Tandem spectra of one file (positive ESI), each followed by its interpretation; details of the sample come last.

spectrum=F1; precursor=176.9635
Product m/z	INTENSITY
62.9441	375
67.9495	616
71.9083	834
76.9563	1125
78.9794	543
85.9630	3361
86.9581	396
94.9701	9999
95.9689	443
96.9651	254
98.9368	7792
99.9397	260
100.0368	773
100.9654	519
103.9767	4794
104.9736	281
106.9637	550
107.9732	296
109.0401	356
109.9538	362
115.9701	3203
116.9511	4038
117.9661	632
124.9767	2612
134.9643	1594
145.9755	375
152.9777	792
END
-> Likely inorganic or metal-containing ion. RT = 2.9 min

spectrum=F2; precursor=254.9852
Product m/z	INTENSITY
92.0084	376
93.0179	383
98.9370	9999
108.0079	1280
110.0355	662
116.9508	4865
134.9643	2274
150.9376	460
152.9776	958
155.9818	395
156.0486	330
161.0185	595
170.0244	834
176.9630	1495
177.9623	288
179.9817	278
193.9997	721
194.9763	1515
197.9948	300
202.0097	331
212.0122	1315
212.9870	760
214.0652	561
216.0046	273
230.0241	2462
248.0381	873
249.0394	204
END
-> Likely inorganic or metal-containing ion. RT = 3.3 min

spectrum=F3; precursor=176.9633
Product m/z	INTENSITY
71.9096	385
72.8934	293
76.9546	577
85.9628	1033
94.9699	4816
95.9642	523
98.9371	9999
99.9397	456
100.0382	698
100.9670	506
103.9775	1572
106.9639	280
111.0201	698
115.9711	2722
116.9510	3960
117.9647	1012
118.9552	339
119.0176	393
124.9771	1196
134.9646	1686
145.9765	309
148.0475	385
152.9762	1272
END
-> Likely inorganic or metal-containing ion. RT = 3.5 min

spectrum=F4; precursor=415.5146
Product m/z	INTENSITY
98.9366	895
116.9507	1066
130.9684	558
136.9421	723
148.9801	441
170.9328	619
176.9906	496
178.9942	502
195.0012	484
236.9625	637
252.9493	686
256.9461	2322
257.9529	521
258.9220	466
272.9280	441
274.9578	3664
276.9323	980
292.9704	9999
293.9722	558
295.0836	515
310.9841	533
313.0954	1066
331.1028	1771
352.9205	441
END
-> Likely inorganic or metal-containing ion. RT = 2.1 min

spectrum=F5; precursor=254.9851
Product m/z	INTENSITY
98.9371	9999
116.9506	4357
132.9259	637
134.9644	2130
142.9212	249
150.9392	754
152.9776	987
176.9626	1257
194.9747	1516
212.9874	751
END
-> Likely inorganic or metal-containing ion. RT = 1.9 min

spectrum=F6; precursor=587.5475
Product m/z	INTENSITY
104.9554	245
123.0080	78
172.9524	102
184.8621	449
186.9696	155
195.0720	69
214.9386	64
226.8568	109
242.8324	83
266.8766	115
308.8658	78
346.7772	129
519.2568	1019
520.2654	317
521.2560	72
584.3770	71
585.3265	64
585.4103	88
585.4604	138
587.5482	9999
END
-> Likely inorganic or metal-containing ion. A better scan would help confirm this. RT = 7.0 min

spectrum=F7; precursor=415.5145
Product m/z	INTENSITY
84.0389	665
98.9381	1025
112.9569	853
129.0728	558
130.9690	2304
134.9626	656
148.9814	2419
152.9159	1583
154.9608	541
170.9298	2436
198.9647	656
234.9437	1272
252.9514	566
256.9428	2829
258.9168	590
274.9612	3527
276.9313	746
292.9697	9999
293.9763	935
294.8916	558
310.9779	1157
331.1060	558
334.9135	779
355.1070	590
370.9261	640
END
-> Likely inorganic or metal-containing ion. RT = 3.1 min

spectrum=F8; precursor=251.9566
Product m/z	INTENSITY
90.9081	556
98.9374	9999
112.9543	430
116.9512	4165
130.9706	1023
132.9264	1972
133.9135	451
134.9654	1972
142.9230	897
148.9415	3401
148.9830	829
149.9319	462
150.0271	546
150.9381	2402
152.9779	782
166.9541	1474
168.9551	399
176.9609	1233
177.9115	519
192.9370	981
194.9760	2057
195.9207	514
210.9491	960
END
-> Likely inorganic or metal-containing ion. RT = 1.8 min

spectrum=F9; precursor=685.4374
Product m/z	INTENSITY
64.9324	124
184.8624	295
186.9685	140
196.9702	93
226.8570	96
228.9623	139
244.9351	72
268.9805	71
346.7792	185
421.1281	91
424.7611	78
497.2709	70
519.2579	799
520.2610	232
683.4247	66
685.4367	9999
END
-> Tentative composition C42H63NaO4P+. Another ion of the same compound would help confirm this. RT = 6.9 min

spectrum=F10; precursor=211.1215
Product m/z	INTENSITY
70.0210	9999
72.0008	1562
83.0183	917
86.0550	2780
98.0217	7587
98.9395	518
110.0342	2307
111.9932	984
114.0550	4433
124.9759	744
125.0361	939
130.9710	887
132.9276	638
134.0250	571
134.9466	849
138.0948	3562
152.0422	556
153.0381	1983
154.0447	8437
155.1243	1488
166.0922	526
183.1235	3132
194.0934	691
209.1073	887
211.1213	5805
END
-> No formula scored well. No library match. RT = 3.4 min

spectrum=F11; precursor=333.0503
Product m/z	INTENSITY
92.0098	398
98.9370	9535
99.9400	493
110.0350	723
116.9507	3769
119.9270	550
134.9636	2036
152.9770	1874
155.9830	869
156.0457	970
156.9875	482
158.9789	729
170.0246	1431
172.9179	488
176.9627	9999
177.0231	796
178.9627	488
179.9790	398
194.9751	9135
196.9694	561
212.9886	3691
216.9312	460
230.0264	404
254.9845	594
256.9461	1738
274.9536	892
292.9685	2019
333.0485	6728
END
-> Likely inorganic or metal-containing ion. RT = 3.3 min

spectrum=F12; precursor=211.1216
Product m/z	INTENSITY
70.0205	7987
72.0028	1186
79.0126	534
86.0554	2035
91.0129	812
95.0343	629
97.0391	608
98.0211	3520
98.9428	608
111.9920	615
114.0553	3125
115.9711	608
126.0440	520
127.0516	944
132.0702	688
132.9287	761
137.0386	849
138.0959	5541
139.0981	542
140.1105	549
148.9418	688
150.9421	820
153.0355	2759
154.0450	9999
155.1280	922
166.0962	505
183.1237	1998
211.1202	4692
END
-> No formula scored well. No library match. RT = 2.2 min

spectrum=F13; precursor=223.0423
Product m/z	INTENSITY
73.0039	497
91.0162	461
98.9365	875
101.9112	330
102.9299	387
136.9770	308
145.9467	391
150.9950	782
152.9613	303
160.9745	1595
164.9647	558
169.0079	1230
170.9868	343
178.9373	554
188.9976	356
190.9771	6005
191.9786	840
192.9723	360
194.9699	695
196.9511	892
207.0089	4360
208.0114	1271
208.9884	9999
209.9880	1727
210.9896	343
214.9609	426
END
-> Likely inorganic or metal-containing ion. A better scan would help confirm this. RT = 4.0 min

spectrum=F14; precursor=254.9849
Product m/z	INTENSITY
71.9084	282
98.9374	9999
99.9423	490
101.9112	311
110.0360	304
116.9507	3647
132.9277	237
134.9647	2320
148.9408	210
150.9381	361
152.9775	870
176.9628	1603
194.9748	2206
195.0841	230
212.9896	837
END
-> Likely inorganic or metal-containing ion. RT = 3.7 min

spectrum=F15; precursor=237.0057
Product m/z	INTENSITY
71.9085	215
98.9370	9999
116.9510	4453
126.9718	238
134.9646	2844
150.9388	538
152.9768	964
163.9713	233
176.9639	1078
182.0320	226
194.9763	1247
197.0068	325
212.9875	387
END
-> Likely inorganic or metal-containing ion. RT = 2.4 min

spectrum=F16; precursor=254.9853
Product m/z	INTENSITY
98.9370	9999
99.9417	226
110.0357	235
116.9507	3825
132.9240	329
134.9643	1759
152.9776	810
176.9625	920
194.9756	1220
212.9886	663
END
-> Likely inorganic or metal-containing ion. RT = 2.6 min

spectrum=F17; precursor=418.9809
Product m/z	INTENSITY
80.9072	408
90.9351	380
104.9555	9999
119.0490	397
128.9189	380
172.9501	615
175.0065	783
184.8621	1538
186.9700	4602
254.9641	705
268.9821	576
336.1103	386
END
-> Likely inorganic or metal-containing ion. RT = 6.4 min

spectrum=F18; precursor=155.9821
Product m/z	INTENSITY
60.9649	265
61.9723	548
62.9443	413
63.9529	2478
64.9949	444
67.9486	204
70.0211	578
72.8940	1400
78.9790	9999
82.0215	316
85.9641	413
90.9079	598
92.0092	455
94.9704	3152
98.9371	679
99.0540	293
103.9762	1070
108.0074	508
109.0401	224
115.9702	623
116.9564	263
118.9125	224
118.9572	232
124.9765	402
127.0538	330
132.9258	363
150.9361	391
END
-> Likely inorganic or metal-containing ion. RT = 2.8 min

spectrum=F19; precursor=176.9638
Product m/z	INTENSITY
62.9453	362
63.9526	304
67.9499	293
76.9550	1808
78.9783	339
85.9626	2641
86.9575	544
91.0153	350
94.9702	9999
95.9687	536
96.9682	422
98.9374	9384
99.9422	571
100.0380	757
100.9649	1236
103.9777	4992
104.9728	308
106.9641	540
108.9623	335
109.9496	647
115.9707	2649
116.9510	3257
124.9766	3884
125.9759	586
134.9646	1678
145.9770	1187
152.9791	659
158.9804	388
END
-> Likely inorganic or metal-containing ion. RT = 2.1 min

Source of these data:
Mass spectrometer: impact HD
Study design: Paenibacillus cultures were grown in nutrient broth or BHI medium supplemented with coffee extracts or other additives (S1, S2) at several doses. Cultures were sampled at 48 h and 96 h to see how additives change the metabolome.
Run details: run type: pooled QC
Project: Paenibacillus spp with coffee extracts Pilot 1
Tags: Paenibacillus, Coffee
